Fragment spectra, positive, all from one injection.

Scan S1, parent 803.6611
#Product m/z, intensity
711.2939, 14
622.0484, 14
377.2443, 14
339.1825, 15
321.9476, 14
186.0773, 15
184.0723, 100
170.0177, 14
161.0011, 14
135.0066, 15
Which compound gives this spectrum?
Best ion formula, uncertain: C45H92N2O7P+. A better scan would help confirm this. RT 432 s.

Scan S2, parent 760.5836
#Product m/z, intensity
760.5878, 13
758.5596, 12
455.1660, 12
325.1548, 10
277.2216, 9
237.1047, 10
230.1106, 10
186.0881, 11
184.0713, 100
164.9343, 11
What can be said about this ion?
Best ion formula, uncertain: C42H83NO8P+. RT 435 s.

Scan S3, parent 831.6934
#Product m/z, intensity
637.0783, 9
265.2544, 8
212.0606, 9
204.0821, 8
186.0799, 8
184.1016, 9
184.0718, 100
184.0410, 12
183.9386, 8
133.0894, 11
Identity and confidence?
Likely formula C47H92NO7P ([M+NH4]+, ion C47H96N2O7P+). RT 445 s.
Fragment ions: 184.0718 = C5H15NO4P+; 204.0821 = C15H10N+; 265.2544 = C18H33O+

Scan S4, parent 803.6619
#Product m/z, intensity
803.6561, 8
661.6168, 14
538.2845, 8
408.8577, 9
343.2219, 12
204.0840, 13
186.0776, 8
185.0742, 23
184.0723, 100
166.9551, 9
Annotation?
Best ion formula, uncertain: C45H92N2O7P+. RT 466 s.
Fragment ions: 184.0723 = C5H15NO4P+; 803.6561 = C45H92N2O7P+ (precursor)

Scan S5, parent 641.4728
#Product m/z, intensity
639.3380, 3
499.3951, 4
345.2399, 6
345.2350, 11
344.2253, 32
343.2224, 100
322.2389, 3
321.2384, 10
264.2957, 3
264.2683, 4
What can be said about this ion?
Best ion formula, uncertain: C38H66NaO6+. RT 468 s.
Fragment ions: 321.2384 = C18H34NaO3+; 343.2224 = C20H32NaO3+

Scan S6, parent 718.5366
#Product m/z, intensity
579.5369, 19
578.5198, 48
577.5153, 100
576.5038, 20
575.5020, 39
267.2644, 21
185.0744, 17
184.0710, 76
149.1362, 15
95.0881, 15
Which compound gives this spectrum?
The ion is C39H77NO8P+. RT 482 s.

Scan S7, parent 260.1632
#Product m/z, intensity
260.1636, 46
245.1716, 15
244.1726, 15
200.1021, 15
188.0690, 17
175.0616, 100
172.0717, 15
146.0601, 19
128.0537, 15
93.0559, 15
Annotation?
Likely formula C16H21NO2 ([M+H]+, ion C16H22NO2+). RT 489 s.

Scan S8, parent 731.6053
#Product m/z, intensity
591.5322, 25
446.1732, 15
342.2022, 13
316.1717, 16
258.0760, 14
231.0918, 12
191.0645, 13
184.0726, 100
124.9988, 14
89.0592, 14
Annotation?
Best ion formula, uncertain: C41H84N2O6P+. Class: Sphingolipids. RT 492 s.
Fragment ions: 184.0726 = C5H15NO4P+; 342.2022 = C14H33NO6P+

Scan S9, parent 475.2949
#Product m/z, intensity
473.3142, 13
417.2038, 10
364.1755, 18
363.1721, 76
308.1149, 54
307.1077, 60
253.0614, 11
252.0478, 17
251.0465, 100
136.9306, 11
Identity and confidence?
Likely formula C28H43O4P ([M+H]+, ion C28H44O4P+). A better scan would help confirm this. RT 493 s.
Candidates for C28H43O4P [M+H]+, with the chance of each: 24% CC(C)(C)CC(C)(C)c1ccc(OP(=O)(O)Oc2ccc(C(C)(C)CC(C)(C)C)cc2)cc1; 22% bis(4-tert-butylphenyl) 2-ethylhexyl phosphate, CCCCC(CC)COP(=O)(Oc1ccc(C(C)(C)C)cc1)Oc1ccc(C(C)(C)C)cc1; 3% 2-hexyldecyl diphenyl phosphate, CCCCCCCCC(CCCCCC)COP(=O)(Oc1ccccc1)Oc1ccccc1; 51% none of these
Fragment ions: 251.0465 = C12H12O4P+; 253.0614 = C12H14O4P+; 307.1077 = C16H20O4P+; 363.1721 = C20H28O4P+

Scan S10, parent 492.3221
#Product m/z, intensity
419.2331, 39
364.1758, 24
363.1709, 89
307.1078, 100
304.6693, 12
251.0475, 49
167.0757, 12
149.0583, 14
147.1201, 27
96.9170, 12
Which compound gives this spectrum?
Best ion formula, uncertain: C30H42N3O3+. RT 494 s.
Fragment ions: 307.1078 = C18H15N2O3+; 363.1709 = C22H23N2O3+; 419.2331 = C26H31N2O3+ (C4H11N lost)

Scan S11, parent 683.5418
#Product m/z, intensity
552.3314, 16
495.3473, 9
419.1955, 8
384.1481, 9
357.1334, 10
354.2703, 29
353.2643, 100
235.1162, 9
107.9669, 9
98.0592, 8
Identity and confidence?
The ion is C38H76NaO8+. A better scan would help confirm this. RT 497 s.
Fragment ions: 235.1162 = C10H19O6+; 353.2643 = C19H38NaO4+

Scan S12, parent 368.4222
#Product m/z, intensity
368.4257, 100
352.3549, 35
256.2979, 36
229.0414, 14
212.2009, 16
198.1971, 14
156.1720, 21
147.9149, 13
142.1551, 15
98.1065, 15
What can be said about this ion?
Best ion formula, uncertain: C25H54N+. A better scan would help confirm this. Much of the strong signal is not assigned to this ion. RT 498 s.

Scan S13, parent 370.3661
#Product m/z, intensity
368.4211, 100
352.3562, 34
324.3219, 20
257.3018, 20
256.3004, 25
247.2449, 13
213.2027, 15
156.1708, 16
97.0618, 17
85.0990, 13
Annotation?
Precursor loses H2O to 352.3562, C2H6O to 324.3219. RT 498 s.

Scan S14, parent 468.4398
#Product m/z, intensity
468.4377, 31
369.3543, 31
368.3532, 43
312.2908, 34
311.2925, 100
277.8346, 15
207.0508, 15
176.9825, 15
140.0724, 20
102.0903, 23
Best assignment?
Best ion formula, uncertain: C29H58NO3+. RT 505 s.
Fragment ions: 102.0903 = C5H12NO+; 311.2925 = C20H39O2+; 312.2908 = C19H38NO2+; 368.3532 = C23H46NO2+; 369.3543 = C27H45+ (C2H13NO3 lost); 468.4377 = C29H58NO3+ (precursor)

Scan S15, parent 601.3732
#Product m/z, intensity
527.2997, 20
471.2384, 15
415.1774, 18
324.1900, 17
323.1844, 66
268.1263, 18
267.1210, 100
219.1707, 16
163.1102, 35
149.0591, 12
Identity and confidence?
Likely formula C35H52O8 ([M+H]+, ion C35H53O8+). Class: Benzene and substituted derivatives. RT 510 s.
Candidates for C35H52O8 [M+H]+, with the chance of each: 12% CC(C)(C)c1cc(CCC(=O)OCC(CO)(CO)COC(=O)CCc2cc(C(C)(C)C)c(O)c(C(C)(C)C)c2)ccc1O (in silico); 88% none of these
Fragment ions: 149.0591 = C9H9O2+; 267.1210 = C14H19O5+; 323.1844 = C18H27O5+; 415.1774 = C23H27O7+; 471.2384 = C27H35O7+; 527.2997 = C31H43O7+ (C4H10O lost)

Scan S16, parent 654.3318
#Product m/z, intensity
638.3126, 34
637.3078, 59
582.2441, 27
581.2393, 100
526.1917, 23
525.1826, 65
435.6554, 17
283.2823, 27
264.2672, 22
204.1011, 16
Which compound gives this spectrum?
Best ion formula, uncertain: C33H54NO8P2+. This spectrum alone may not be enough to confirm it. RT 520 s.
Fragment ions: 204.1011 = C12H14NO2+; 264.2672 = C18H34N+; 525.1826 = C25H35O8P2+; 581.2393 = C29H43O8P2+ (C4H11N lost); 637.3078 = C33H51O8P2+ (NH3 lost)

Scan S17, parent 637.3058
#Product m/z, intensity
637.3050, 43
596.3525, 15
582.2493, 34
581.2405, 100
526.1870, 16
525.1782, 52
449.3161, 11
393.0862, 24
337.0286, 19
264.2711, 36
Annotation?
Precursor loses C4H8 to 581.2405. RT 521 s.

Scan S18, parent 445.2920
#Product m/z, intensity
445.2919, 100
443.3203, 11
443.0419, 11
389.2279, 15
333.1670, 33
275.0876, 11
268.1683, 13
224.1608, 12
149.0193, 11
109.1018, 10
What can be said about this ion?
Best ion formula, uncertain: C25H42NaO5+. Another ion of the same compound would help confirm this. RT 537 s.

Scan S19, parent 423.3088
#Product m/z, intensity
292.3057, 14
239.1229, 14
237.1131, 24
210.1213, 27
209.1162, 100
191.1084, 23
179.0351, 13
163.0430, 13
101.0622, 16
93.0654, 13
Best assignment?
Best ion formula, uncertain: C25H43O5+. A better scan would help confirm this. Much of the strong signal is not assigned to this ion. RT 537 s.

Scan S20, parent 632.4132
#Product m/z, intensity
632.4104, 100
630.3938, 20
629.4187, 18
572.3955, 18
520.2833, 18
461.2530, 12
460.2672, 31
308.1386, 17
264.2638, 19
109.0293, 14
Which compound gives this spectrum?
Precursor loses C2H4O2 to 572.3955. Fragments with one fitting formula: 109.0293 C6H5O2+. RT 539 s.

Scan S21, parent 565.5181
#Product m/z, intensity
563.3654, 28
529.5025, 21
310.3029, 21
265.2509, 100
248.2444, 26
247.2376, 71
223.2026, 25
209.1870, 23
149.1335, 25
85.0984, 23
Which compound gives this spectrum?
The ion is C36H69O4+. Much of the strong signal is not assigned to this ion. RT 544 s.

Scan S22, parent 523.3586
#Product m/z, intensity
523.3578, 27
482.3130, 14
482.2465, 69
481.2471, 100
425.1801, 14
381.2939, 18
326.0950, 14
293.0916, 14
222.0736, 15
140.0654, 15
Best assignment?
Unassigned. RT 548 s.

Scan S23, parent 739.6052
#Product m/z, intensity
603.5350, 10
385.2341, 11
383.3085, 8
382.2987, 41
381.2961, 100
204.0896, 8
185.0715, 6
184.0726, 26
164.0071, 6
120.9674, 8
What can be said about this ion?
The ion is C42H84NaO8+. A better scan would help confirm this. RT 551 s.
Fragment ions: 381.2961 = C21H42NaO4+

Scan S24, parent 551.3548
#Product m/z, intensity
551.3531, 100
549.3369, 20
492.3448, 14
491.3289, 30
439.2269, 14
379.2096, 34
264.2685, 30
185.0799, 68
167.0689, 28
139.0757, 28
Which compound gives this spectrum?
Likely formula C29H52O8 ([M+Na]+, ion C29H52NaO8+). RT 566 s.
Fragment ions: 139.0757 = C8H11O2+; 379.2096 = C19H32NaO6+; 439.2269 = C21H36NaO8+; 551.3531 = C29H52NaO8+ (precursor)

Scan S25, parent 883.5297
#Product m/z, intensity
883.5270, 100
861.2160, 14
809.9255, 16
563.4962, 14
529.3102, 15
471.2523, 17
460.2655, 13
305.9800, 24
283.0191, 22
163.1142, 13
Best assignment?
Best ion formula, uncertain: C45H81NaO13P+. RT 568 s.

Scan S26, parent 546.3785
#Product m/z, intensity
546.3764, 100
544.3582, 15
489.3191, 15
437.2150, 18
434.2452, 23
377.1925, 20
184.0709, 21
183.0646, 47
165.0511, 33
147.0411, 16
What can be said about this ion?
No confident match or formula. RT 569 s.

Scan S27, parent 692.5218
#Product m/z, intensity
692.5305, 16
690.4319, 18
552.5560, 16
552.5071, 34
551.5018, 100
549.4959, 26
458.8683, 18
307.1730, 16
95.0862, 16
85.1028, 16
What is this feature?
The ion is C37H75NO8P+. RT 571 s.

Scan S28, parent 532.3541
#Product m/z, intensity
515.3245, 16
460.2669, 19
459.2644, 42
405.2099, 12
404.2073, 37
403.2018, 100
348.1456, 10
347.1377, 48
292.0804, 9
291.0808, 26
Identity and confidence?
Best ion formula, uncertain: C33H46N3O3+. A better scan would help confirm this. RT 574 s.
Fragment ions: 347.1377 = C21H19N2O3+; 403.2018 = C25H27N2O3+; 459.2644 = C29H35N2O3+ (C4H11N lost); 515.3245 = C33H43N2O3+ (NH3 lost)

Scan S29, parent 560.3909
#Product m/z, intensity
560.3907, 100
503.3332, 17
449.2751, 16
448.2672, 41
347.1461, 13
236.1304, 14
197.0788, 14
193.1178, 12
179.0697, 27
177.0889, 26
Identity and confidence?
Best ion formula, uncertain: C31H55NNaO6+. A better scan would help confirm this. RT 575 s.
Fragment ions: 177.0889 = C9H14NaO2+; 179.0697 = C10H11O3+; 197.0788 = C8H14NaO4+; 347.1461 = C17H24NaO6+; 448.2672 = C23H39NNaO6+; 503.3332 = C28H48NaO6+ (C3H7N lost); 560.3907 = C31H55NNaO6+ (precursor)

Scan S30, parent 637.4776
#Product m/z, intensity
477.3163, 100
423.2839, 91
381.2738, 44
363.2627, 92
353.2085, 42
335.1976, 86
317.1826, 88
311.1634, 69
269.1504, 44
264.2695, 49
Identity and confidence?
Best ion formula, uncertain: C36H65N2O7+. Another ion of the same compound would help confirm this. RT 585 s.
Fragment ions: 264.2695 = C18H34N+; 269.1504 = C13H21N2O4+; 311.1634 = C20H23O3+; 335.1976 = C18H27N2O4+; 353.2085 = C18H29N2O5+; 363.2627 = C21H35N2O3+; 381.2738 = C21H37N2O4+; 423.2839 = C23H39N2O5+

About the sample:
Source given for the study: Homo sapiens
Instrument: maXis
Preparation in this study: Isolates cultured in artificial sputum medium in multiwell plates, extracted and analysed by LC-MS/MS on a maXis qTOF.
Medium: artificial sputum medium
Material: culture
Study: CF Strains ASM Media
Keywords: Cystic Fibrosis, isolates, pathogen
MassIVE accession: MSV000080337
